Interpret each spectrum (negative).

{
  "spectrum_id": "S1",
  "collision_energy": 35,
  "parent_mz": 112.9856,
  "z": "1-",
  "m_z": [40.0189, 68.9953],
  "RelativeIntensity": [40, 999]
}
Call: Tentatively Trifluoroacetic acid, O=C(O)C(F)(F)F or a related isomer (C2HF3O2, [M-H]-). Likely class: Carboxylic acids and derivatives. Confidence 0.52. It comes off at 83 s.
Structure candidates for C2HF3O2 [M-H]-, most likely first: 49% Trifluoroacetic acid, O=C(O)C(F)(F)F; 51% other
Peaks: 68.9953: CF3- loss of CO2

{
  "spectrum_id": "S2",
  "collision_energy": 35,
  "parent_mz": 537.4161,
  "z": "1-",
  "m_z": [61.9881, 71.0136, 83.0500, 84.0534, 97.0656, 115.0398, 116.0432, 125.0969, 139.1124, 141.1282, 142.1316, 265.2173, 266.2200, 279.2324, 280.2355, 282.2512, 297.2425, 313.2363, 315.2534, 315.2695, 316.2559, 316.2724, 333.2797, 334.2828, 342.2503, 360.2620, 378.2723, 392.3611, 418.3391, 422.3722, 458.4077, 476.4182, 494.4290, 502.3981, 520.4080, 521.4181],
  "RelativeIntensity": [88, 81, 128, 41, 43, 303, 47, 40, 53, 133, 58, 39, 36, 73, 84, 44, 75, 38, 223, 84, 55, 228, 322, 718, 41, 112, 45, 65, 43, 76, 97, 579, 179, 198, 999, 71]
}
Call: Composition C32H57O6-; not identified further. This scan alone may not settle the call. Much of the strong signal is not assigned to this ion. It comes off at 84 s.

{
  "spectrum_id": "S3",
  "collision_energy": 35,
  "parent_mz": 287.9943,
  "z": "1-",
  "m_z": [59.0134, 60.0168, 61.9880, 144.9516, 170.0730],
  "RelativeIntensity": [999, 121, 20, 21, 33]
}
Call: Ranked ion formulas (unconfirmed): C8H8N3O5P2-, score 0.21. By mass alone: 59.0134 C2H3O2-. It comes off at 84 s.

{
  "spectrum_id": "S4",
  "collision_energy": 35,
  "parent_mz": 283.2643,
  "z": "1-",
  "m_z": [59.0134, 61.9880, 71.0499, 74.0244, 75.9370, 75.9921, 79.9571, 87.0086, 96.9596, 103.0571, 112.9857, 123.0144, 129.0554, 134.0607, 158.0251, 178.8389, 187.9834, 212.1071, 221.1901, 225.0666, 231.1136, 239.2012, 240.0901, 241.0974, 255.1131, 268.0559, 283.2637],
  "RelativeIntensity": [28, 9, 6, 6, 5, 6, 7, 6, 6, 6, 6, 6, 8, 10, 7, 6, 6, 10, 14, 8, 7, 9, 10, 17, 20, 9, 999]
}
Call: Composition C18H35O2-; not identified further. It comes off at 84 s.

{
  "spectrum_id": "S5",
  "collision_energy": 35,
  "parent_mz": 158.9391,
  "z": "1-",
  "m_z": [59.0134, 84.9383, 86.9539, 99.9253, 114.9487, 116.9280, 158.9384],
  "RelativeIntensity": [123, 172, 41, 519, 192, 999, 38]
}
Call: Reads as inorganic or metal-containing ion. Confidence 0.80. It comes off at 85 s.

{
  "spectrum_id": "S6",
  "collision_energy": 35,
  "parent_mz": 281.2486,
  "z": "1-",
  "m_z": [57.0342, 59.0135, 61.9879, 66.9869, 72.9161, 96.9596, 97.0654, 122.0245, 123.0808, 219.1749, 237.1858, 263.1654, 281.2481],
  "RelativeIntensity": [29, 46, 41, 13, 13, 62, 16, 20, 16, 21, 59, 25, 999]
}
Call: Best ion formula, uncertain: C18H33O2-. Confidence 0.83. It comes off at 85 s.
Peaks: 281.2481: C18H33O2- precursor; 237.1858: C15H25O2- loss of C3H8; 219.1749: C15H23O- loss of C3H10O; 123.0808: C8H11O- loss of C10H22O; 97.0654: C6H9O- loss of C12H24O; 59.0135: C2H3O2-; 57.0342: C3H5O-

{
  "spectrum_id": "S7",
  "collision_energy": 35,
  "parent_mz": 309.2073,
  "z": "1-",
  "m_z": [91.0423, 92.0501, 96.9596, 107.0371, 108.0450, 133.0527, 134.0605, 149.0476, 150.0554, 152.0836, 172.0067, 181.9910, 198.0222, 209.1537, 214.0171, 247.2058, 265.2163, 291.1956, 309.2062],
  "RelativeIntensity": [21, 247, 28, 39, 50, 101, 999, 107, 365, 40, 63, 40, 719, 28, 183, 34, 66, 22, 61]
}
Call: Likely formula C18H30O4 ([M-H]-, ion C18H29O4-). Much of the strong signal is not assigned to this ion. It comes off at 86 s.

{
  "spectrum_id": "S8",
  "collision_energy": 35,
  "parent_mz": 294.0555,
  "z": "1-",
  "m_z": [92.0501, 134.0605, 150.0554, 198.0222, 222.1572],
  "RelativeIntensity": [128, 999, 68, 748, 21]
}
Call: Tentatively Acetyl-sulfamethoxazole, CC(=O)Nc1ccc(S(=O)(=O)Nc2cc(C)on2)cc1 (C12H13N3O4S, [M-H]-). Likely class: Benzene and substituted derivatives. Confidence 0.53. It comes off at 86 s.
Structure candidates for C12H13N3O4S [M-H]-, most likely first: 53% Acetyl-sulfamethoxazole, CC(=O)Nc1ccc(S(=O)(=O)Nc2cc(C)on2)cc1; 47% other
Peaks: 198.0222: C8H8NO3S- loss of C4H4N2O; 150.0554: C8H8NO2- loss of C4H4N2O2S; 134.0605: C8H8NO- loss of C4H4N2O3S; 92.0501: C6H6N-

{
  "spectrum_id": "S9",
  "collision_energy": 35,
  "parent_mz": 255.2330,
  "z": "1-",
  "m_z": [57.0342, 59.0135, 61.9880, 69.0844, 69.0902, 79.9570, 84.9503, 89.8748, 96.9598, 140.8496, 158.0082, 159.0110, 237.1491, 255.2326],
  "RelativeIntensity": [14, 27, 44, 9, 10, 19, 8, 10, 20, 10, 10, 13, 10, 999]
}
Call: Best ion formula, uncertain: C16H31O2-. It comes off at 87 s.

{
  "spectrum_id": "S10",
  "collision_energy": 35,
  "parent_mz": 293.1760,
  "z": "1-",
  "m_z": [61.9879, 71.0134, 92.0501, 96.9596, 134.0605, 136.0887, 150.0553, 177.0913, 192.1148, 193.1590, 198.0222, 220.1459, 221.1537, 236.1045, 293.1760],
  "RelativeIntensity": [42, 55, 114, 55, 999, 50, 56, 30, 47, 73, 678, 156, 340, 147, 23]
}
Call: Likely formula C17H26O4 ([M-H]-, ion C17H25O4-). Much of the strong signal is not assigned to this ion. It comes off at 87 s.

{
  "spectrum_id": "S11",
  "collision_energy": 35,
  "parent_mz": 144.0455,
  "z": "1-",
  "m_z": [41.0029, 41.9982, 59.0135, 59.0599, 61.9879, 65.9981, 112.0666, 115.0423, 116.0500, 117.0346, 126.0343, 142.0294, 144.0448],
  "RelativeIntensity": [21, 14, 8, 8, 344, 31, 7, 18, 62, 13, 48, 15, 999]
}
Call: Composition C9H6NO-; not identified further. It comes off at 87 s.

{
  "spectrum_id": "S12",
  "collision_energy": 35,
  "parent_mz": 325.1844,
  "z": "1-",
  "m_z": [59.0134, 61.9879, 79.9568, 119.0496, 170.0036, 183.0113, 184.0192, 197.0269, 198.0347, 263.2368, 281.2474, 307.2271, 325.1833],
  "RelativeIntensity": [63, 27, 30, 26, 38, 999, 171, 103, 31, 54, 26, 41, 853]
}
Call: Tentatively 4-dodecan-6-ylbenzenesulfonic acid, CCCCCCC(CCCCC)c1ccc(S(=O)(=O)O)cc1 or a related isomer (C18H30O3S, [M-H]-). Likely class: Benzene and substituted derivatives. Confidence 0.52. It comes off at 87 s.
Structure candidates for C18H30O3S [M-H]-, most likely first: 30% 4-dodecan-3-ylbenzenesulfonic acid, CCCCCCCCCC(CC)c1ccc(S(=O)(=O)O)cc1; 9% 4-dodecan-2-ylbenzenesulfonic acid, CCCCCCCCCCC(C)c1ccc(S(=O)(=O)O)cc1; 3% 4-dodecan-6-ylbenzenesulfonic acid, CCCCCCC(CCCCC)c1ccc(S(=O)(=O)O)cc1; 3% 4-(4,6,8-trimethylnonan-3-yl)benzenesulfonic acid, CCC(c1ccc(S(=O)(=O)O)cc1)C(C)CC(C)CC(C)C; 55% other
Peaks: 325.1833: C18H29O3S- precursor; 197.0269: C9H9O3S- loss of C9H20; 184.0192: C8H8O3S-•; 183.0113: C8H7O3S- loss of C10H22; 59.0134: C2H3O2-

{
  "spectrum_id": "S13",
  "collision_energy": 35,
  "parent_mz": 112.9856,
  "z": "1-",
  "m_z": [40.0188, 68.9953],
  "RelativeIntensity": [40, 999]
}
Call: Tentatively Trifluoroacetic acid, O=C(O)C(F)(F)F or a related isomer (C2HF3O2, [M-H]-). Likely class: Carboxylic acids and derivatives. Confidence 0.52. It comes off at 88 s.
Structure candidates for C2HF3O2 [M-H]-, most likely first: 49% Trifluoroacetic acid, O=C(O)C(F)(F)F; 51% other
Peaks: 68.9953: CF3- loss of CO2

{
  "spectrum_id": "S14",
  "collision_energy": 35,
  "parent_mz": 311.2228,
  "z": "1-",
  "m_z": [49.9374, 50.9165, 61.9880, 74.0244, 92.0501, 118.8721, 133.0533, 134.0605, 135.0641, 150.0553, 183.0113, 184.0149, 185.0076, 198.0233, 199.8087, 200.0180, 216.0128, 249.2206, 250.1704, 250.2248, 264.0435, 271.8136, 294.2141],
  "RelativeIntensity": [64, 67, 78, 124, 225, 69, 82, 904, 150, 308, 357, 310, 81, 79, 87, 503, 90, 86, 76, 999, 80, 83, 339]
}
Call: Composition C18H31O4-; not identified further. This scan alone may not settle the call. Much of the strong signal is not assigned to this ion. It comes off at 88 s.

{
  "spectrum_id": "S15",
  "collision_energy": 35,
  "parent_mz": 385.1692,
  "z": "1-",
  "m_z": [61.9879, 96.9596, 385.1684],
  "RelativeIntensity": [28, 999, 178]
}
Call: Likely formula C19H30O6S ([M-H]-, ion C19H29O6S-). This scan alone may not settle the call. Confidence 0.90. It comes off at 88 s.
Structure candidates for C19H30O6S [M-H]-, most likely first: 9% CC12CCC(OS(=O)(=O)O)CC1=CCC1C2CCC2(C)C(O)C(O)CC12; 7% CC12CCC3C(CCC4C(O)C(OS(=O)(=O)O)CCC43C)C1CCC2=O; 7% 11-beta-Hydroxyandrosterone-3-sulfate, CC12CC(O)C3C(CCC4CC(OS(=O)(=O)O)CCC43C)C1CCC2=O; 3% CC12CCC(O)CC1=CC(O)C1C2CCC2(C)C(OS(=O)(=O)O)CCC12; 74% other
Peaks: 385.1684: C19H29O6S- precursor; 96.9596: HO4S-

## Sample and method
Species: Homo sapiens
Acquired on: Thermo Orbitrap Fusion Lumos Tribrid
Study design: Bone marrow serum from leukemia patients 28 days after CD19 CAR T cell therapy was profiled by untargeted metabolomics. The design compares long-term with short-term responders to find immunometabolic determinants of lasting response.
Method: HILIC negative
Time: day 28 after CAR T infusion
Treatment: CD19 CAR T cell therapy
Clinical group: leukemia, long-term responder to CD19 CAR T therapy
Material: bone marrow serum
Data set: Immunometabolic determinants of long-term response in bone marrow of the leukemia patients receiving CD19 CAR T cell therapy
